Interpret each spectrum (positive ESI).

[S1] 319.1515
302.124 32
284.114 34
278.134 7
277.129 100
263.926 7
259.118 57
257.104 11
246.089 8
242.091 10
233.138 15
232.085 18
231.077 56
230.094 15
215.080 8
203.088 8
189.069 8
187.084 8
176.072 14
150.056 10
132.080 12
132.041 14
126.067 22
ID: Best ion formula, uncertain: C14H19N6O3+. This scan alone may not settle the call. Retention 2.0 min.
Fragment ions: 132.041 = C3H6N3O3+; 132.080 = C9H10N+; 150.056 = C8H8NO2+; 176.072 = C10H10NO2+; 187.084 = C6H11N4O3+; 230.094 = C12H12N3O2+ (C2H7N3O lost); 231.077 = C12H11N2O3+ (C2H8N4 lost); 233.138 = C12H17N4O+ (C2H2N2O2 lost); 242.091 = C13H12N3O2+ (CH7N3O lost); 257.104 = C13H13N4O2+ (CH6N2O lost); 259.118 = C13H15N4O2+ (CH4N2O lost); 277.129 = C13H17N4O3+ (CH2N2 lost); 284.114 = C14H14N5O2+ (H2O + NH3 lost); 302.124 = C14H16N5O3+ (NH3 lost)

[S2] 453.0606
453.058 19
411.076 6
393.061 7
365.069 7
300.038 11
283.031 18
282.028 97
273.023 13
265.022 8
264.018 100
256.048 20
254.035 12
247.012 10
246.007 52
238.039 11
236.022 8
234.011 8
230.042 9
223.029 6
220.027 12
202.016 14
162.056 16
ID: Ranked ion formulas (unconfirmed): C18H17N2O10S+, score 0.27. Retention 1.6 min.

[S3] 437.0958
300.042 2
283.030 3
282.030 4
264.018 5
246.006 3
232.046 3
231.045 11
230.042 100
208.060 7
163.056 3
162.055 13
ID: Best ion formula, uncertain: C20H18N2NaO8+. Retention 1.5 min.
Fragment ions: 162.055 = C9H8NO2+; 208.060 = C10H10NO4+; 230.042 = C10H9NNaO4+

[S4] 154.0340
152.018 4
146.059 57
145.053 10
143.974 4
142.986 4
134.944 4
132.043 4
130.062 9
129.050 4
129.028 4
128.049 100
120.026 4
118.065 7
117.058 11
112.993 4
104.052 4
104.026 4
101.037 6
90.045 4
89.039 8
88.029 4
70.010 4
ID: Fragments with one fitting formula: 89.039 C7H5+. Retention 2.5 min.

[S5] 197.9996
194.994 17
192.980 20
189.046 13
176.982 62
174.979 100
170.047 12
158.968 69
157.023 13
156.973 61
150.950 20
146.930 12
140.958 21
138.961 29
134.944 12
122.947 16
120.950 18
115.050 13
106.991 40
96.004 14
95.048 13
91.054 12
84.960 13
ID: Likely inorganic or metal-containing ion. This scan alone may not settle the call. Retention 2.1 min.

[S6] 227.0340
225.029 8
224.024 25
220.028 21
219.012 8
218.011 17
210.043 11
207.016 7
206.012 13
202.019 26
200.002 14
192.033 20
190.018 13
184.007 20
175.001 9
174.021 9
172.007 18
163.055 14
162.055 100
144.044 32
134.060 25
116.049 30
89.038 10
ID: Fragments with one fitting formula: 89.038 C7H5+. Retention 1.7 min.

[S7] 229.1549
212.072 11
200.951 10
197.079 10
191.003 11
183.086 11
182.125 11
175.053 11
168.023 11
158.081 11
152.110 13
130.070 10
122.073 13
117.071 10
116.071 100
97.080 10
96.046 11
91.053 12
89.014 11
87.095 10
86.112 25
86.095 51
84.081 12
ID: Ion C11H21N2O3+, likely [M+H]+ of C11H20N2O3; structure open. Retention 0.8 min.

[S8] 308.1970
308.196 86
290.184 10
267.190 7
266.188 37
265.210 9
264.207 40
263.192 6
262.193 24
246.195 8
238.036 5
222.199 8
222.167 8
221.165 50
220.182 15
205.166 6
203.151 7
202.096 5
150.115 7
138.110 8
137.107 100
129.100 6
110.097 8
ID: Ion C16H26N3O3+, likely [M+H]+ of C16H25N3O3; structure open. This scan alone may not settle the call. Retention 0.9 min.
Fragment ions: 110.097 = C7H12N+; 137.107 = C8H13N2+; 221.165 = C13H21N2O+ (C3H5NO2 lost); 246.195 = C15H24N3+ (CH2O3 lost); 262.193 = C15H24N3O+ (CH2O2 lost); 264.207 = C15H26N3O+ (CO2 lost); 290.184 = C16H24N3O2+ (H2O lost); 308.196 = precursor

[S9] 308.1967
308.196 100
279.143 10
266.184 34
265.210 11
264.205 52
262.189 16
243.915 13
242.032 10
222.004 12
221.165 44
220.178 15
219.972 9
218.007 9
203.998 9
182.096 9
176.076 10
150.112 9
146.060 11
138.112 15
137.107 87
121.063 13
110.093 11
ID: Ion C16H26N3O3+, likely [M+H]+ of C16H25N3O3; structure open. Retention 0.7 min.
Fragment ions: 137.107 = C8H13N2+; 146.060 = C9H8NO+; 150.112 = C6H16NO3+; 182.096 = C13H12N+; 221.165 = C13H21N2O+ (C3H5NO2 lost); 262.189 = C15H24N3O+ (CH2O2 lost); 264.205 = C15H26N3O+ (CO2 lost); 308.196 = precursor

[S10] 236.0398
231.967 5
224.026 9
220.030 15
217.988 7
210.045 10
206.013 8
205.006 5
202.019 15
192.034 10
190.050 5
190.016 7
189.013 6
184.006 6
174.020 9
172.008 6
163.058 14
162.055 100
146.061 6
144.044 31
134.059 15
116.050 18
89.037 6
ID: Ranked ion formulas (unconfirmed): C8H11FNO4S+, score 0.21. Retention 1.6 min.

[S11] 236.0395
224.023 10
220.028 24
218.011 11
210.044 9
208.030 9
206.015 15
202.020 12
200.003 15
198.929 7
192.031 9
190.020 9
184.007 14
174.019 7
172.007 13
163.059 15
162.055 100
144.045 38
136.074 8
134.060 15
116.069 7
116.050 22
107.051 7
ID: Fragments with one fitting formula: 116.050 C8H6N+. Ranked ion formulas (unconfirmed): C8H11FNO4S+, score 0.21. Retention 1.5 min.

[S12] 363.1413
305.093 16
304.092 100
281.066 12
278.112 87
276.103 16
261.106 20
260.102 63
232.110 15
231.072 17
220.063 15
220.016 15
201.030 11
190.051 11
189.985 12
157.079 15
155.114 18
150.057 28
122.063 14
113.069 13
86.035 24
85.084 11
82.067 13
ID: Best ion formula, uncertain: C19H23O7+. The call may need more than this one scan. Much of the strong signal is not assigned to this ion. Retention 0.7 min.

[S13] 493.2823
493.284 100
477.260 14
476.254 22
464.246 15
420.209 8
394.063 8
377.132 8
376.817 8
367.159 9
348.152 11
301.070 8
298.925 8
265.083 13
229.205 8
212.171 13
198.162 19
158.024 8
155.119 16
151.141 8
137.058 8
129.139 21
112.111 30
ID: Best ion formula, uncertain: C28H37N4O4+. The call may need more than this one scan. Retention 1.4 min.
Fragment ions: 112.111 = C7H14N+; 129.139 = C7H17N2+; 155.119 = C8H15N2O+; 476.254 = C28H34N3O4+ (NH3 lost); 493.284 = precursor
Structure candidates for C28H36N4O4 [M+H]+, most likely first: O=C1C2c3cc(ccc3OC2c2ccc(O)cc2)C2CC(O)=NCCCN1CCCCNCCCN2 (0.22); O=C1CC2NCCCNCCCCN(CCCN1)C(=O)C=Cc1ccc(O)c(c1)Oc1ccc2cc1 (0.05); O=C1CC2NCCCNCCCCN(CCCN1)C(=O)C1c3c(cccc32)OC1c1ccc(O)cc1 (0.03); not listed (0.70)

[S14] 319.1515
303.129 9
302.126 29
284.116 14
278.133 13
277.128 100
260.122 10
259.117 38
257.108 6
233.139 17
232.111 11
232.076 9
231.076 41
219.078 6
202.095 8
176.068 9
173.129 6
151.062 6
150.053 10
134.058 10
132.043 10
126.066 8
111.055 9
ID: Best ion formula, uncertain: C14H19N6O3+. Retention 2.0 min.
Fragment ions: 111.055 = C5H7N2O+; 126.066 = C5H8N3O+; 151.062 = C6H7N4O+; 219.078 = C11H11N2O3+; 231.076 = C12H11N2O3+ (C2H8N4 lost); 233.139 = C12H17N4O+ (C2H2N2O2 lost); 259.117 = C13H15N4O2+ (CH4N2O lost); 277.128 = C13H17N4O3+ (CH2N2 lost); 302.126 = C14H16N5O3+ (NH3 lost)

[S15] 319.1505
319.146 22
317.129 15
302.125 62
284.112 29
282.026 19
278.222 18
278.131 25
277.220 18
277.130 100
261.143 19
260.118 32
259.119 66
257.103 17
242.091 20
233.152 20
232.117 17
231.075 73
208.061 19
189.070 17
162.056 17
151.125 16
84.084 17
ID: Best ion formula, uncertain: C14H19N6O3+. This scan alone may not settle the call. Retention 1.9 min.
Fragment ions: 162.056 = C9H8NO2+; 208.061 = C11H6N5+; 231.075 = C12H11N2O3+ (C2H8N4 lost); 257.103 = C13H13N4O2+ (CH6N2O lost); 259.119 = C13H15N4O2+ (CH4N2O lost); 277.130 = C13H17N4O3+ (CH2N2 lost); 284.112 = C14H14N5O2+ (H2O + NH3 lost); 302.125 = C14H16N5O3+ (NH3 lost)

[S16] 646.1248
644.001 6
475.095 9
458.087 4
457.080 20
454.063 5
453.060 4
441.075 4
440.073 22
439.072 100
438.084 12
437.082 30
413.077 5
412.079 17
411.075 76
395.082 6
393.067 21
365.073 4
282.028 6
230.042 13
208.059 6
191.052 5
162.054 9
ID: Ranked ion formulas (unconfirmed): C25H28NO19+, score 0.19. Retention 1.6 min.

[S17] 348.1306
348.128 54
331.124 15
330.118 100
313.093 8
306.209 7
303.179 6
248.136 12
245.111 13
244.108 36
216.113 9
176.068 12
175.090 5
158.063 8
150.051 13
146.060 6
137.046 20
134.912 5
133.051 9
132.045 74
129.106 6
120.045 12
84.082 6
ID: Best ion formula, uncertain: C15H18N5O5+. This ion alone may not settle the call. Retention 2.4 min.
Fragment ions: 84.082 = C5H10N+; 120.045 = C7H6NO+; 132.045 = C8H6NO+; 137.046 = C5H5N4O+; 146.060 = C9H8NO+; 150.051 = C3H8N3O4+; 216.113 = C12H14N3O+; 244.108 = C13H14N3O2+; 313.093 = C15H13N4O4+ (H2O + NH3 lost); 330.118 = C15H16N5O4+ (H2O lost); 348.128 = precursor

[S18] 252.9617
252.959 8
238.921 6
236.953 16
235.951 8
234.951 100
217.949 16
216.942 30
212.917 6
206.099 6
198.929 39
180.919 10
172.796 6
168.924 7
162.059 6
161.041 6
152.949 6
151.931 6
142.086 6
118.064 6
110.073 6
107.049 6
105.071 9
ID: Likely inorganic or metal-containing ion. This scan alone may not settle the call. Retention 2.0 min.

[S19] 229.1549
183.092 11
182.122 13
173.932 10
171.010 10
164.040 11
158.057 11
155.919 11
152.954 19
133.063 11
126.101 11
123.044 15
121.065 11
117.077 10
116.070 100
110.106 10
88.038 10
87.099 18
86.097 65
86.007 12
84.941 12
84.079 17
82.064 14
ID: Ion C11H21N2O3+, likely [M+H]+ of C11H20N2O3; structure open. Likely class: Carboxylic acids and derivatives. Retention 0.8 min.
Fragment ions: 82.064 = C5H8N+; 86.097 = C5H12N+; 88.038 = C3H6NO2+; 116.070 = C5H10NO2+; 121.065 = C8H9O+; 123.044 = C7H7O2+
Structure candidates for C11H20N2O3 [M+H]+, most likely first: H-Ile-Pro-OH, CCC(C)C(N)C(=O)N1CCCC1C(=O)O (0.15); Leucylproline, CC(C)CC(N)C(=O)N1CCCC1C(=O)O (0.04); not listed (0.81)

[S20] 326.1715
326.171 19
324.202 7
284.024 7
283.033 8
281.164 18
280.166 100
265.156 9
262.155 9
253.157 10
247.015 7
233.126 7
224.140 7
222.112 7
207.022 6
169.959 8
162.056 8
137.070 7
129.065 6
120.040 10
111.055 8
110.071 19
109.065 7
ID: Neutral losses: CH2O2 to 280.166. Ranked ion formulas (unconfirmed): C15H24N3O5+, score 0.58. Top candidate: [M+H]+ of C15H23N3O5. Under C15H24N3O5+: main product ions: 280.166 C14H22N3O3+, 265.156 C14H21N2O3+, 262.155 C14H20N3O2+, 224.140 C11H18N3O2+, 222.112 C12H16NO3+, 137.070 C7H9N2O+, 129.065 C5H9N2O2+, 111.055 C5H7N2O+, 110.071 C5H8N3+, 109.065 C7H9O+. Retention 1.8 min.

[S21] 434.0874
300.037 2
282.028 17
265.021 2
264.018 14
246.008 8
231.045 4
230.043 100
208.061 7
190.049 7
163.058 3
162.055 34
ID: Ranked ion formulas (unconfirmed): C15H20N3O10S+, score 0.37. Retention 1.6 min.

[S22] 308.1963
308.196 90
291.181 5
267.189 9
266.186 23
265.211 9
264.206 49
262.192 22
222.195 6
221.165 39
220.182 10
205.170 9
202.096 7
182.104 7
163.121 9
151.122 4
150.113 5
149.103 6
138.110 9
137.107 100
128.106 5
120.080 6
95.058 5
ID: Ion C16H26N3O3+, likely [M+H]+ of C16H25N3O3; structure open. This scan alone may not settle the call. Retention 0.9 min.
Fragment ions: 120.080 = C8H10N+; 128.106 = C7H14NO+; 137.107 = C8H13N2+; 150.113 = C6H16NO3+; 151.122 = C9H15N2+; 205.170 = C13H21N2+; 221.165 = C13H21N2O+ (C3H5NO2 lost); 222.195 = C13H24N3+ (C3H2O3 lost); 262.192 = C15H24N3O+ (CH2O2 lost); 264.206 = C15H26N3O+ (CO2 lost); 266.186 = C14H24N3O2+ (C2H2O lost); 308.196 = precursor

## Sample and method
Sample origin: Mus musculus
MS platform: maXis
Treatment: 6SL in drinking water
Method: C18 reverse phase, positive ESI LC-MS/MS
Material: feces
Time: d0 pre treatment
Treatment stage: Pre-treatment
Accession: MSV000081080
